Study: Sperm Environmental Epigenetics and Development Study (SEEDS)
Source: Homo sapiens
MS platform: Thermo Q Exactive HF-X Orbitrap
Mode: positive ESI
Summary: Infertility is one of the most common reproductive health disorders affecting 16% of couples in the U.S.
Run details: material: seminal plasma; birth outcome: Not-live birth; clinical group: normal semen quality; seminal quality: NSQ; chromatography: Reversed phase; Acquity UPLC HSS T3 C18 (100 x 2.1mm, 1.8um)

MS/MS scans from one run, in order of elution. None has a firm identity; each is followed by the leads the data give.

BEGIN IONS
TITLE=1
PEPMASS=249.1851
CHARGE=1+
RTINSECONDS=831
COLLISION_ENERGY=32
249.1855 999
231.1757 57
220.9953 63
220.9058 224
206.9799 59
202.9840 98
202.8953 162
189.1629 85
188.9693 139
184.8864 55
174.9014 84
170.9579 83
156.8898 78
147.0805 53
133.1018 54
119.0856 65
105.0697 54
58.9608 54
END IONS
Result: Ion formula probably C16H25O2+. The spectrum may be mixed.

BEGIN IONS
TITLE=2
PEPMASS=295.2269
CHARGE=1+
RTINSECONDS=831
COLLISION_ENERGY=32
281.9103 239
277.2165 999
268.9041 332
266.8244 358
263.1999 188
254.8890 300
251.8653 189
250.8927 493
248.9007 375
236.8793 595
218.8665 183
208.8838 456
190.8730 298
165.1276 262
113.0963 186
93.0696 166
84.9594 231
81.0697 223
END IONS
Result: Losses from the precursor: H2O to 277.2165. Low-mass fragments fit 165.1276 C11H17O+, 113.0963 C7H13O+, 93.0696 C7H9+, 81.0697 C6H9+. The spectrum may be mixed.

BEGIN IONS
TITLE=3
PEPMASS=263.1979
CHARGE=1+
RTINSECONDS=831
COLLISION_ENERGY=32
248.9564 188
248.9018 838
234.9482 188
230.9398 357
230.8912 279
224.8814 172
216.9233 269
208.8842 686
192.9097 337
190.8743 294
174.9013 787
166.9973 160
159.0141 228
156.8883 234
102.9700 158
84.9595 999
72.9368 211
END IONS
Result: Likely inorganic or metal-containing ion. The spectrum may be mixed.

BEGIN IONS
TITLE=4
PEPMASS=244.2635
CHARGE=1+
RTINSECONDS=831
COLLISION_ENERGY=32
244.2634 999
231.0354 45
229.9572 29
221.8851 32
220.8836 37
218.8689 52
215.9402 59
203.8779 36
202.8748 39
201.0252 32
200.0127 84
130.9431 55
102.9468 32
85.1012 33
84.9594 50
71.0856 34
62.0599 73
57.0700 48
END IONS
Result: C15H34NO+; most likely C15H33NO as [M+H]+. No structure assigned.

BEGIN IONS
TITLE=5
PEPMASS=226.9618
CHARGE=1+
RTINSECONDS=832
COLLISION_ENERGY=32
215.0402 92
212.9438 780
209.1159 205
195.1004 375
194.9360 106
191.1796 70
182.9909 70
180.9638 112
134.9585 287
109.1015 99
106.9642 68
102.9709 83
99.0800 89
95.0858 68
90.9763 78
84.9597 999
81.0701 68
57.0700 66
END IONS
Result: Unassigned. The spectrum may be mixed.

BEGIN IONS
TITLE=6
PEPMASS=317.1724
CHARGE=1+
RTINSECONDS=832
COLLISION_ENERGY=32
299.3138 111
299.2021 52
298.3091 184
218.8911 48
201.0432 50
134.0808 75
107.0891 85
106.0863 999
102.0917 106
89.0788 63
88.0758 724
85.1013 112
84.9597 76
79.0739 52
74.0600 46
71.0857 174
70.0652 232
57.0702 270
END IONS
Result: Low-mass fragments fit 106.0863 C4H12NO2+, 102.0917 C5H12NO+, 88.0758 C4H10NO+, 85.1013 C6H13+, 71.0857 C5H11+, 70.0652 C4H8N+, 57.0702 C4H9+. Often a marker: 70.0652 (proline immonium); isomers are possible. The spectrum may be mixed.

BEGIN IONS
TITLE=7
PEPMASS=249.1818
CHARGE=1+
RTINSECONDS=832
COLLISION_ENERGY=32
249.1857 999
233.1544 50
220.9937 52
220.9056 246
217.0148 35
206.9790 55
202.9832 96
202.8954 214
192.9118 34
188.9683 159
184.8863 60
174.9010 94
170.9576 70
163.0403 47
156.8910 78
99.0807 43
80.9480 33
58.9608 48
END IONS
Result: Likely inorganic or metal-containing ion. The spectrum may be mixed.

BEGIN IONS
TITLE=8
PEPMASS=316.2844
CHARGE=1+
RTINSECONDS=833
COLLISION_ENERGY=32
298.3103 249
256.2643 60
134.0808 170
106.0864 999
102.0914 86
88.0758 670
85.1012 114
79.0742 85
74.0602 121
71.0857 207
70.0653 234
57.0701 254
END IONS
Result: C18H38NO3+; most likely C18H37NO3 as [M+H]+. No structure assigned. The spectrum may be mixed.
Peak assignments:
57.0701: C4H9+
70.0653: C4H8N+
71.0857: C5H11+
74.0602: C3H8NO+
85.1012: C6H13+
88.0758: C4H10NO+
102.0914: C5H12NO+
106.0864: C4H12NO2+
134.0808: C5H12NO3+ (loss of C13H26)
256.2643: C16H34NO+ (loss of C2H4O2)
Possible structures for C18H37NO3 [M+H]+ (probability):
N,N-bis(2-hydroxyethyl)tetradecanamide, CCCCCCCCCCCCCC(=O)N(CCO)CCO 0.25
something else 0.75

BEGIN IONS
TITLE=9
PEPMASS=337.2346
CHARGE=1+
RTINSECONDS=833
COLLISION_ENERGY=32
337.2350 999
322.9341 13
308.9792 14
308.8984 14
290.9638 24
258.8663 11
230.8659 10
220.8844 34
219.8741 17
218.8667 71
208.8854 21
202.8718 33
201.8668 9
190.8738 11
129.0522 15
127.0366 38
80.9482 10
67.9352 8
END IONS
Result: Ion formula probably C18H34NaO4+. This ion alone may not settle the call. The spectrum may be mixed.

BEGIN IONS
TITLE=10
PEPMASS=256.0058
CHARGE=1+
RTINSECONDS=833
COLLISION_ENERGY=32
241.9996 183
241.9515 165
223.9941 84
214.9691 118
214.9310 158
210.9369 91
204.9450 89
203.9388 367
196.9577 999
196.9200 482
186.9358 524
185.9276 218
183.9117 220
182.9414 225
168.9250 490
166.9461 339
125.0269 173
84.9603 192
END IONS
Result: Likely inorganic or metal-containing ion.

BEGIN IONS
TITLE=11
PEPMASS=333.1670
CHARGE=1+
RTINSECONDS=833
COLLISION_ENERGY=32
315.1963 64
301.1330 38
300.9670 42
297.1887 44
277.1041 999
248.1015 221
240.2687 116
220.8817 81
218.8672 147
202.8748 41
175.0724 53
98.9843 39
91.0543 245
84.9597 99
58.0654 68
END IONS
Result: Losses from the precursor: C4H8 to 277.1041. Low-mass fragments fit 91.0543 C7H7+, 58.0654 C3H8N+. Often a marker: 91.0543 (benzyl or tropylium); isomers are possible.

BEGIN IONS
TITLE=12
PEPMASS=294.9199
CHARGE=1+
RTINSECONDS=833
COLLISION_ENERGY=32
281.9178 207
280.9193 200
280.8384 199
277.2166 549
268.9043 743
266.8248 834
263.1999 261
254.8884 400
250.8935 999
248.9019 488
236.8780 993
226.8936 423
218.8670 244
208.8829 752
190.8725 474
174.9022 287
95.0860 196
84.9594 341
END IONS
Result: Likely inorganic or metal-containing ion. The spectrum may be mixed.

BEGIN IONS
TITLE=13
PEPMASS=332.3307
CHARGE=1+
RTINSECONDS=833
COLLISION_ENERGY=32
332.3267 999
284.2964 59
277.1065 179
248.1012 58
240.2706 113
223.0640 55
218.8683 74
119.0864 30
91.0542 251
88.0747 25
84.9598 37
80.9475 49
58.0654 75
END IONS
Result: Low-mass fragments fit 91.0542 C7H7+, 58.0654 C3H8N+. Often a marker: 91.0542 (benzyl or tropylium); isomers are possible. The spectrum may be mixed.

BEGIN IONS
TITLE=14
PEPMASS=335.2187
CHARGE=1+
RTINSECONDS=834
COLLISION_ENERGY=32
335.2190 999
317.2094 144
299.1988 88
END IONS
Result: Ion formula probably C18H32NaO4+. This scan alone may not settle the call. The spectrum may be mixed.
Peak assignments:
317.2094: C18H30NaO3+ (loss of H2O)
335.2190: C18H32NaO4+ precursor

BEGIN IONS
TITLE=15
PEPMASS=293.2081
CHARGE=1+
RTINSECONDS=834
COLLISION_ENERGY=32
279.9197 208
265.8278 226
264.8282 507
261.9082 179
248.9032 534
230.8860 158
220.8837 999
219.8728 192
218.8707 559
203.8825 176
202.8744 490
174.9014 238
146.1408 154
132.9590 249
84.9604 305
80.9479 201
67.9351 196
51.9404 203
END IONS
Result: Likely inorganic or metal-containing ion. The spectrum may be mixed.

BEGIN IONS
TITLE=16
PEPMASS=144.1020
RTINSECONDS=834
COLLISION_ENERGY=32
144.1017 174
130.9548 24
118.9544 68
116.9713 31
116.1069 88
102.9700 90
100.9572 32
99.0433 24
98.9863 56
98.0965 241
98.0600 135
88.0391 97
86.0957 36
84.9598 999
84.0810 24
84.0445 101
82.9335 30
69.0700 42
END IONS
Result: Ion formula C7H14NO2+; adduct and structure open. Some main peaks are unassigned, so the spectrum may be mixed.

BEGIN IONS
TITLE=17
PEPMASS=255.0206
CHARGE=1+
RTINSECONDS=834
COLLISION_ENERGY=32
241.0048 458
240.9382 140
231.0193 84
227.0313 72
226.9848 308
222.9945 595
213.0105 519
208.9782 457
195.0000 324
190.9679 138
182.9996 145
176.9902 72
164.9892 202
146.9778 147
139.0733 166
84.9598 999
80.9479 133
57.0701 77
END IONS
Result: Likely calcium adduct ion: CaC6H15O6S+.

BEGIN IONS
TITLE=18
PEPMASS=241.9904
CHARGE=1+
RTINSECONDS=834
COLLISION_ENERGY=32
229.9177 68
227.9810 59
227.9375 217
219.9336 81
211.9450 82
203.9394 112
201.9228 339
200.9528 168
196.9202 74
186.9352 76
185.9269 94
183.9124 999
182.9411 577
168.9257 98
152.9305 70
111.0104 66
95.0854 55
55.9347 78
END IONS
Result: Likely inorganic or metal-containing ion.

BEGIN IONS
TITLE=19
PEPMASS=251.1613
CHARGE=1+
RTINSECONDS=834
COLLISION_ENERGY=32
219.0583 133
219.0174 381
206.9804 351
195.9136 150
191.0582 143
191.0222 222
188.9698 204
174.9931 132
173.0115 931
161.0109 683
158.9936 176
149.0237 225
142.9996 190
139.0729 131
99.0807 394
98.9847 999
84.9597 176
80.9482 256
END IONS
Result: Low-mass fragments fit 99.0807 C6H11O+. The spectrum may be mixed.

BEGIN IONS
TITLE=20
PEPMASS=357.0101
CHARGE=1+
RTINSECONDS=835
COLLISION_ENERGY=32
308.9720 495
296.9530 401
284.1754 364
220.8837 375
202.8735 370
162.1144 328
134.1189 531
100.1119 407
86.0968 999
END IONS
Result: Likely inorganic or metal-containing ion.

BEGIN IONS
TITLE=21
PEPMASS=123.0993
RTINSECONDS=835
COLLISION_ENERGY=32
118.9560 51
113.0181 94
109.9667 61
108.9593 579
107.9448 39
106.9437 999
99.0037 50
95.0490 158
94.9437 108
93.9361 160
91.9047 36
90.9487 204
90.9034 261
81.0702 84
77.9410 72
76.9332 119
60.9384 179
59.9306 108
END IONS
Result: No confident match or formula. The spectrum may be mixed.

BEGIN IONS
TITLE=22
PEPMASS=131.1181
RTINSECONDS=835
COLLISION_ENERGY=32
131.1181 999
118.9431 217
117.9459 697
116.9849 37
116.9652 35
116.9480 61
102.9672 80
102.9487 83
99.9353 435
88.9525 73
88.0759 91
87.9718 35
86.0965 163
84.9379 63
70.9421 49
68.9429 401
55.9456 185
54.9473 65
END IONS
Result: Likely inorganic or metal-containing ion. The spectrum may be mixed.

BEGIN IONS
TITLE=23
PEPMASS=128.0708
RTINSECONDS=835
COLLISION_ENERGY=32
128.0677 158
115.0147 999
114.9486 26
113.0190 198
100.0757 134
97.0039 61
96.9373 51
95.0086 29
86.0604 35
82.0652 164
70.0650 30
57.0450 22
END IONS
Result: Ion formula probably C6H10NO2+. This spectrum alone may not be enough to confirm it. Some main peaks are unassigned, so the spectrum may be mixed.

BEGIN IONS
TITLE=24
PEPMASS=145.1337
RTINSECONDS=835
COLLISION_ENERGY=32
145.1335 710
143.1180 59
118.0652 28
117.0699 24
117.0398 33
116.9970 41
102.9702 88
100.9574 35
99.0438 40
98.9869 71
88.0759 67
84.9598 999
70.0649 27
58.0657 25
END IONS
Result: Ion formula probably C7H17N2O+. Some main peaks are unassigned, so the spectrum may be mixed. The spectrum may be mixed.

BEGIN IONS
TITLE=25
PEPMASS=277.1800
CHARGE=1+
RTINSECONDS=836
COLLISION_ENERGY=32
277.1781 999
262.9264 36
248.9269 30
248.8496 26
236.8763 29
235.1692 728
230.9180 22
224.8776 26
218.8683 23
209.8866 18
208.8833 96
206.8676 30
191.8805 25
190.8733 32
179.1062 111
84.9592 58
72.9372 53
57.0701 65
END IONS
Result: Losses from the precursor: C2H2O to 235.1692. Ranked ion formulas (unconfirmed): C17H25O3+ (36% of fragment height). Under C17H25O3+: main product ions: 235.1692 C15H23O2+, 179.1062 C11H15O2+, 57.0701 C4H9+.
